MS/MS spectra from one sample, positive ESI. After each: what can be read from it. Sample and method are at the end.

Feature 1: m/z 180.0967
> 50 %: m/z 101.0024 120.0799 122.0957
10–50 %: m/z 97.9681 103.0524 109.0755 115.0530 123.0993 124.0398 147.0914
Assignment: Formula: undetermined. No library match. Retention time: 1.7 min.

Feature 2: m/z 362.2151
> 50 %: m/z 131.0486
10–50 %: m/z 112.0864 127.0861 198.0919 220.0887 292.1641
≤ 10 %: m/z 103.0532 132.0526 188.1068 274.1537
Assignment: Formula: undetermined. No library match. Retention time: 2.1 min.

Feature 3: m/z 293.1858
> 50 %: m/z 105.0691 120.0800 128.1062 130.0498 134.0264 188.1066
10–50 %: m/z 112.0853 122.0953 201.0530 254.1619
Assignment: Formula: undetermined. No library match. Retention time: 3.8 min.

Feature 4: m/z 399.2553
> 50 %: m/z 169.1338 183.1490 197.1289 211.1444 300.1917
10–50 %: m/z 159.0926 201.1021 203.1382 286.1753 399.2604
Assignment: Formula: undetermined. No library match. Retention time: 3.9 min.

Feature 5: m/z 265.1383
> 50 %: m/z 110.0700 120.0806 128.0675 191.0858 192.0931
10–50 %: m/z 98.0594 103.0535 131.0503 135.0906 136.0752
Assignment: Formula: undetermined. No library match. Retention time: 3.9 min.

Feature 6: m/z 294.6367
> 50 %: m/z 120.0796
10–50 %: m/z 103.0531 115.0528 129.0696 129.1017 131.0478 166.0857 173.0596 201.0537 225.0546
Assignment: Formula: undetermined. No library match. Retention time: 4.1 min.

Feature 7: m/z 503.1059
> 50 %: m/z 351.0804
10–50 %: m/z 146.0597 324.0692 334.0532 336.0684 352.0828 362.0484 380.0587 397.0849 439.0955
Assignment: Likely metal adduct ion. (p = 0.60). Retention time: 4.3 min.

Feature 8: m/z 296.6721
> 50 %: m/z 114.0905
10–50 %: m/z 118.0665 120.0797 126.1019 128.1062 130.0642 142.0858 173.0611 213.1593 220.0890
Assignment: Formula: undetermined. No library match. Retention time: 4.3 min.

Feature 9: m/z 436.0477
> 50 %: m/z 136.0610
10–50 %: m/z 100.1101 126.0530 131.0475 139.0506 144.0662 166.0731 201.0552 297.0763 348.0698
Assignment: Small ions: 100.1101 C6H14N+. Formula: undetermined. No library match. Retention time: 5.4 min.

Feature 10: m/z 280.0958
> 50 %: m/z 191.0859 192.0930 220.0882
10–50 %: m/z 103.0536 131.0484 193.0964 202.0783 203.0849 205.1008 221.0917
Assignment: Probably not a sample metabolite as such: calcium adduct ion, CaC13H20O4+. (p = 0.60). Retention time: 6.8 min.

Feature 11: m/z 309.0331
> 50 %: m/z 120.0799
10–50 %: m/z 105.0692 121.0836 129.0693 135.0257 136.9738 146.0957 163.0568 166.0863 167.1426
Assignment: Formula candidates: C13H13N2O3S2+ (score 0.16, explains 70%). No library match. Retention time: 6.9 min.

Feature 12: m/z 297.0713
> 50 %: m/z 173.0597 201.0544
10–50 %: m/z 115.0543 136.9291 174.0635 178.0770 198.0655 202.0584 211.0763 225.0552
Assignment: Formula candidates: C15H14NaO5+ (score 0.18, explains 77%). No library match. Retention time: 10.0 min.

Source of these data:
Organism or sample type: Photorhabdus or Xenorhabdus
Instrument: impact
Preparation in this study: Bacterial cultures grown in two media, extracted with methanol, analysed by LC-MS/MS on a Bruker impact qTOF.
Extract: methanol
Method: Bruker impact qTOF LC-MS/MS
Material: bacterial culture extract
Project: PhotoXeno Thai screen
